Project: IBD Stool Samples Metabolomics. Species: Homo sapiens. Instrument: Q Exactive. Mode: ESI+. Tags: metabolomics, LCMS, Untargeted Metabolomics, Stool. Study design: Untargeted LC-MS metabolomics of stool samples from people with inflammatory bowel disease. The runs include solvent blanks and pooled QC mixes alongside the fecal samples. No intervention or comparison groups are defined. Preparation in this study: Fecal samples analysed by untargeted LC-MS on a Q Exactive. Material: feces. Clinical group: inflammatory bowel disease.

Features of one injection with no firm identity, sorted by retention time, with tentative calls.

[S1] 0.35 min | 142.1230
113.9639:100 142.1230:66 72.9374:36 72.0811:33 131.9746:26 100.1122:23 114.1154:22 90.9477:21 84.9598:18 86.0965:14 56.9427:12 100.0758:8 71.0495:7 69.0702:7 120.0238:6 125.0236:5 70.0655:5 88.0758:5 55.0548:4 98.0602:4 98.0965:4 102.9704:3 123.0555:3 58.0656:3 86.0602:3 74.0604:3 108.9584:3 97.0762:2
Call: Best ion formula, uncertain: C8H16NO+. Some main peaks are unassigned, so the spectrum may be mixed.

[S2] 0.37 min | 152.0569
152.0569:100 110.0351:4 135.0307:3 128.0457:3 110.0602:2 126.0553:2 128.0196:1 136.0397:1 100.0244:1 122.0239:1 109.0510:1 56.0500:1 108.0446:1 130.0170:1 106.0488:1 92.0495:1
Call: The ion is C5H6N5O+.

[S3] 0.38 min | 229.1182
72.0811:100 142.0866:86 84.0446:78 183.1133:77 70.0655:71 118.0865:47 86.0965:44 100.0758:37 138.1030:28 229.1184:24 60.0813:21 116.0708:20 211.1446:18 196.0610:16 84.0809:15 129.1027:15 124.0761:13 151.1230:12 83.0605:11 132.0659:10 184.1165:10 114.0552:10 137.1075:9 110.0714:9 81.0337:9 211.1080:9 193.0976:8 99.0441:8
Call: Likely formula C10H16N2O4 ([M+H]+, ion C10H17N2O4+). Class: Carboxylic acids and derivatives. This scan alone may not settle the call. (p = 0.74).
Annotated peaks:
229.1184 C10H17N2O4+ precursor
211.1080 C10H15N2O3+
193.0976 C10H13N2O2+
183.1133 C9H15N2O2+
151.1230 C9H15N2+
142.0866 C7H12NO2+
137.1075 C8H13N2+
132.0659 C5H10NO3+
129.1027 C6H13N2O+
124.0761 C7H10NO+
118.0865 C5H12NO2+
116.0708 C5H10NO2+
114.0552 C5H8NO2+
100.0758 C5H10NO+
99.0441 C5H7O2+
86.0965 C5H12N+
84.0809 C5H10N+
84.0446 C4H6NO+
83.0605 C4H7N2+
81.0337 C5H5O+
72.0811 C4H10N+
70.0655 C4H8N+
60.0813 C3H10N+

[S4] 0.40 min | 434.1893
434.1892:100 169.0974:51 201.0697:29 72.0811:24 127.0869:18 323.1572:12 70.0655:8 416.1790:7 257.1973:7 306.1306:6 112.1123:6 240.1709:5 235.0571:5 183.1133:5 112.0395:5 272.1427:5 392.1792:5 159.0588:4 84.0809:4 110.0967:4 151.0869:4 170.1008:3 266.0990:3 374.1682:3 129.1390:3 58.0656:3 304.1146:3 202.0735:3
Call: Likely formula C17H31N5O4S2 ([M+H]+, ion C17H32N5O4S2+). Class: Carboxylic acids and derivatives. (p = 0.87).
Annotated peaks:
434.1892 C17H32N5O4S2+ precursor
416.1790 C17H30N5O3S2+
392.1792 C15H30N5O3S2+
374.1682 C15H28N5O2S2+
323.1572 C12H27N4O2S2+
306.1306 C12H24N3O2S2+
304.1146 C12H22N3O2S2+
272.1427 C12H22N3O2S+
266.0990 C9H20N3O2S2+
257.1973 C12H25N4O2+
240.1709 C12H22N3O2+
183.1133 C9H15N2O2+
169.0974 C8H13N2O2+
159.0588 C6H11N2OS+
151.0869 C8H11N2O+
129.1390 C7H17N2+
127.0869 C6H11N2O+
112.1123 C7H14N+
112.0395 C5H6NO2+
110.0967 C7H12N+
84.0809 C5H10N+
72.0811 C4H10N+
70.0655 C4H8N+
58.0656 C3H8N+

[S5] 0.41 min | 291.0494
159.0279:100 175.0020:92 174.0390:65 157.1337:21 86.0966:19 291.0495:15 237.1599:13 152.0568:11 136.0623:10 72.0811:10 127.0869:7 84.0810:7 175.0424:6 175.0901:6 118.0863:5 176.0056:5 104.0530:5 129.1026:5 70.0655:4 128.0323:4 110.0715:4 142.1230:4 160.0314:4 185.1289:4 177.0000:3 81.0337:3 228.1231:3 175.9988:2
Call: Tentatively Deoxyinosine, O=c1[nH]cnc2c1ncn2C1CC(O)C(CO)O1 (C10H12N4O4, [M+K]+). (p = 0.53).
Annotated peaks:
291.0495 C10H12KN4O4+ precursor
174.0390 C4H6N4O4+•
127.0869 C6H11N2O+
110.0715 C5H8N3+
84.0810 C5H10N+
72.0811 C4H10N+
70.0655 C4H8N+
Ranked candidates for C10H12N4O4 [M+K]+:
Deoxyinosine, O=c1[nH]cnc2c1ncn2C1CC(O)C(CO)O1 (0.53)
not listed (0.47)

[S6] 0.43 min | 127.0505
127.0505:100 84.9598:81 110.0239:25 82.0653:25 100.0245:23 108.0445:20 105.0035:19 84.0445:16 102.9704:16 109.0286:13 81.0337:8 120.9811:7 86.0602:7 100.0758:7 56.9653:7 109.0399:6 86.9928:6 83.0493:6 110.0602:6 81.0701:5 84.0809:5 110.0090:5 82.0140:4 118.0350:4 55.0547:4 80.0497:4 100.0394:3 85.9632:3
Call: The ion is C5H7N2O2+.

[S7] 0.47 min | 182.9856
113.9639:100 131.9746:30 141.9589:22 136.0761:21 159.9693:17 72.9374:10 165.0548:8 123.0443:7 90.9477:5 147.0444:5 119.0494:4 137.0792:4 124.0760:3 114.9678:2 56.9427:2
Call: Probably not a sample metabolite as such: iron adduct ion, FeC5H7N2O2+. (p = 0.77)

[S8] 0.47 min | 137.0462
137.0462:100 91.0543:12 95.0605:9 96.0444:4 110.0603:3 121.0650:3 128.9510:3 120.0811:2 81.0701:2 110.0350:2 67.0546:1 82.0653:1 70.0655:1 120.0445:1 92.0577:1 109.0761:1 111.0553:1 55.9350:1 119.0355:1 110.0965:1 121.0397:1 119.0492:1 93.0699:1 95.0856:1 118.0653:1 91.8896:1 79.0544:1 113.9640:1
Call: Best ion formula, uncertain: C5H5N4O+.

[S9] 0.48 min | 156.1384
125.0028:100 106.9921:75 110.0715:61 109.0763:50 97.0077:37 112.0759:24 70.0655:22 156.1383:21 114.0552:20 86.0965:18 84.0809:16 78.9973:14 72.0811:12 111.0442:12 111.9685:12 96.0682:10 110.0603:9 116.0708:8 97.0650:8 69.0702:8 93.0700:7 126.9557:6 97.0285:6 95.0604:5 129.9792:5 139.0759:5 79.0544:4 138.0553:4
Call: Best ion formula, uncertain: C9H18NO+. Some main peaks are unassigned, so the spectrum may be mixed.

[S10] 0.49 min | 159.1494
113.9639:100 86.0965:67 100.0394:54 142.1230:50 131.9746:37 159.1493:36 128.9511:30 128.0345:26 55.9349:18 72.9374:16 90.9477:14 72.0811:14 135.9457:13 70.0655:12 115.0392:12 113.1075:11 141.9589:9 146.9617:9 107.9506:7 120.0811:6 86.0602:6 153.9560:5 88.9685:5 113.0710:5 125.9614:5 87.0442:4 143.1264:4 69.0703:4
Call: The ion is C8H19N2O+. Some main peaks are unassigned, so the spectrum may be mixed.

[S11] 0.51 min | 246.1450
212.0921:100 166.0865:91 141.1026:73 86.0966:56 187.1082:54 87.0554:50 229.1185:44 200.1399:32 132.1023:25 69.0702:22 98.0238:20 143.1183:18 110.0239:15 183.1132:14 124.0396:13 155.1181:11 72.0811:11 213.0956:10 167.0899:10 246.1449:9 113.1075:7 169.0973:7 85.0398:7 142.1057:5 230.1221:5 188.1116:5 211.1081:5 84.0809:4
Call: Likely formula C10H19N3O4 ([M+H]+, ion C10H20N3O4+). Class: Carboxylic acids and derivatives. (p = 0.99).
Annotated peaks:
246.1449 C10H20N3O4+ precursor
229.1185 C10H17N2O4+
211.1081 C10H15N2O3+
200.1399 C9H18N3O2+
187.1082 C8H15N2O3+
183.1132 C9H15N2O2+
169.0973 C8H13N2O2+
166.0865 C9H12NO2+
155.1181 C8H15N2O+
143.1183 C7H15N2O+
141.1026 C7H13N2O+
132.1023 C6H14NO2+
124.0396 C6H6NO2+
113.1075 C6H13N2+
110.0239 C5H4NO2+
98.0238 C4H4NO2+
87.0554 C3H7N2O+
86.0966 C5H12N+
85.0398 C3H5N2O+
84.0809 C5H10N+
72.0811 C4H10N+
69.0702 C5H9+
Ranked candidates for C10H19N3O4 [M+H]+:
Asparaginyl-Isoleucine, CCC(C)C(NC(=O)C(N)CC(N)=O)C(=O)O (0.18)
Asn-Leu, CC(C)CC(NC(=O)C(N)CC(N)=O)C(=O)O (0.04)
not listed (0.78)

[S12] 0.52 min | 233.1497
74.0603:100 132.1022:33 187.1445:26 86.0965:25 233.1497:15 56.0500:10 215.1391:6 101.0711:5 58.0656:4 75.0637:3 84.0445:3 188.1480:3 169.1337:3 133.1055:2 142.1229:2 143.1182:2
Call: Likely formula C10H20N2O4 ([M+H]+, ion C10H21N2O4+). Class: Carboxylic acids and derivatives. (p = 0.99).
Annotated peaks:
233.1497 C10H21N2O4+ precursor
215.1391 C10H19N2O3+
187.1445 C9H19N2O2+
132.1022 C6H14NO2+
101.0711 C4H9N2O+
86.0965 C5H12N+
74.0603 C3H8NO+
56.0500 C3H6N+
Ranked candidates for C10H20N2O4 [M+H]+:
Threonylleucine, CC(C)CC(NC(=O)C(N)C(C)O)C(=O)O (0.30)
Thr-Ile, CCC(C)C(NC(=O)C(N)C(C)O)C(=O)O (0.10)
not listed (0.60)

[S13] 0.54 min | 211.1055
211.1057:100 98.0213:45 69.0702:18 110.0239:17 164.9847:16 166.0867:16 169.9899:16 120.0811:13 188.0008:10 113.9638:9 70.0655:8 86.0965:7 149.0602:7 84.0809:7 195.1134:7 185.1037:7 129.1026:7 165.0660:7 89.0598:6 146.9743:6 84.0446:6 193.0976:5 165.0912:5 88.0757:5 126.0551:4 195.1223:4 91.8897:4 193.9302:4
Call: Likely formula C8H16N2O3 ([M+Na]+, ion C8H16N2NaO3+). Class: Carboxylic acids and derivatives. This scan alone may not settle the call. (p = 0.87).
Annotated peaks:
211.1057 C8H16N2NaO3+ precursor
129.1026 C6H13N2O+
126.0551 C6H8NO2+
120.0811 C8H10N+
110.0239 C5H4NO2+
98.0213 C2H5NNaO2+
89.0598 C4H9O2+
88.0757 C4H10NO+
86.0965 C5H12N+
84.0809 C5H10N+
84.0446 C4H6NO+
70.0655 C4H8N+
69.0702 C5H9+

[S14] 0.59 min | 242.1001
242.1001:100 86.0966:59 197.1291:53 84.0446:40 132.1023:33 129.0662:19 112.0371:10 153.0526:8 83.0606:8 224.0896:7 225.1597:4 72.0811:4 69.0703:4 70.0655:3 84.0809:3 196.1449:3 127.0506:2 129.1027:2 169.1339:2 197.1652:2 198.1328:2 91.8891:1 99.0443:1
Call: Tentatively pantothenic acid, CC(C)(CO)C(O)C(=O)NCCC(=O)O (C9H17NO5, [M+Na]+). (p = 0.60).
Annotated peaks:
242.1001 C9H17NNaO5+ precursor
224.0896 C9H15NNaO4+
153.0526 C6H10NaO3+
132.1023 C6H14NO2+
112.0371 C3H7NNaO2+
86.0966 C5H12N+
84.0809 C5H10N+
84.0446 C4H6NO+
72.0811 C4H10N+
70.0655 C4H8N+
69.0703 C5H9+
Ranked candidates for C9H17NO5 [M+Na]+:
pantothenic acid, CC(C)(CO)C(O)C(=O)NCCC(=O)O (0.60)
not listed (0.40)

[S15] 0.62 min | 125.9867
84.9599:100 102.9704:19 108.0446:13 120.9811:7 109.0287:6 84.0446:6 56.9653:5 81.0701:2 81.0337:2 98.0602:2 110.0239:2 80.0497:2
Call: Probably not a sample metabolite as such: calcium adduct ion, CaC3H4NO2+. (p = 0.65)

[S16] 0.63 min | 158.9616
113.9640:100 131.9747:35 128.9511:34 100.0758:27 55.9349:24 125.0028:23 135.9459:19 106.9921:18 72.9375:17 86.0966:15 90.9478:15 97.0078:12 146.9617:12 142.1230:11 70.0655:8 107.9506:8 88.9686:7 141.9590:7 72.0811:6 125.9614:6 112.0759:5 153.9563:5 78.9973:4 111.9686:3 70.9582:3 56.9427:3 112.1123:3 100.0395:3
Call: Reads as inorganic or metal-containing ion. (p = 0.80)

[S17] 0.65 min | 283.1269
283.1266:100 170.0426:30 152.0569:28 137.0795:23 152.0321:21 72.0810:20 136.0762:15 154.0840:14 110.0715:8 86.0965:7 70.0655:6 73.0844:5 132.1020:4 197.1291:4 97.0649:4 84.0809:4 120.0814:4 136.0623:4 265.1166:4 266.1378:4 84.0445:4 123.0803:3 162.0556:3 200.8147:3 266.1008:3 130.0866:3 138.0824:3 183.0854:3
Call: Likely formula C11H20N2O5 ([M+Na]+, ion C11H20N2NaO5+). Class: Carboxylic acids and derivatives. This scan alone may not settle the call. (p = 0.86).
Annotated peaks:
283.1266 C11H20N2NaO5+ precursor
266.1008 C11H17NNaO5+
265.1166 C11H18N2NaO4+
197.1291 C10H17N2O2+
170.0426 C5H9NNaO4+
162.0556 C9H8NO2+
154.0840 C6H13NNaO2+
152.0321 C5H7NNaO3+
136.0762 C8H10NO+
132.1020 C6H14NO2+
130.0866 C6H12NO2+
123.0803 C8H11O+
120.0814 C8H10N+
97.0649 C6H9O+
86.0965 C5H12N+
84.0809 C5H10N+
84.0445 C4H6NO+
72.0810 C4H10N+
70.0655 C4H8N+

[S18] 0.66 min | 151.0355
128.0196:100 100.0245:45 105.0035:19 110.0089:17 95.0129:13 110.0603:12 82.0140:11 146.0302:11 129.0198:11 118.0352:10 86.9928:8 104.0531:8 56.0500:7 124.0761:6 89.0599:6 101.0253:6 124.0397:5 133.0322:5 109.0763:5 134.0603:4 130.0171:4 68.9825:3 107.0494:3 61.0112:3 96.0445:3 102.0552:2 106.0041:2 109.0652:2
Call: Probably not a sample metabolite as such: magnesium adduct ion, MgC5H7N2O2+. (p = 0.79)

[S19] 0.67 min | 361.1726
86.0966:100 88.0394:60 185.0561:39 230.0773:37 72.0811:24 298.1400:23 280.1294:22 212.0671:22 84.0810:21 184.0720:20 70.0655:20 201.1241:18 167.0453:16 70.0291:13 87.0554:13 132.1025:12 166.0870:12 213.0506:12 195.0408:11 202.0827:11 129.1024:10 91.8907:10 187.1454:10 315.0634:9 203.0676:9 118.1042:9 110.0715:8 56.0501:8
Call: Likely formula C14H24N4O7 ([M+H]+, ion C14H25N4O7+). (p = 0.94).
Annotated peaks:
298.1400 C13H20N3O5+
280.1294 C13H18N3O4+
230.0773 C8H12N3O5+
213.0506 C8H9N2O5+
212.0671 C8H10N3O4+
203.0676 C7H11N2O5+
202.0827 C7H12N3O4+
201.1241 C9H17N2O3+
195.0408 C8H7N2O4+
187.1454 C9H19N2O2+
185.0561 C7H9N2O4+
184.0720 C7H10N3O3+
167.0453 C7H7N2O3+
166.0870 C9H12NO2+
132.1025 C6H14NO2+
129.1024 C6H13N2O+
110.0715 C5H8N3+
88.0394 C3H6NO2+
87.0554 C3H7N2O+
86.0966 C5H12N+
84.0810 C5H10N+
72.0811 C4H10N+
70.0655 C4H8N+
70.0291 C3H4NO+
56.0501 C3H6N+
Ranked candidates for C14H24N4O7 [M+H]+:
Asn-Asp-Ile, CCC(C)C(NC(=O)C(CC(=O)O)NC(=O)C(N)CC(N)=O)C(=O)O (0.30)
Asn-Asp-Leu, CC(C)CC(NC(=O)C(CC(=O)O)NC(=O)C(N)CC(N)=O)C(=O)O (0.03)
not listed (0.67)
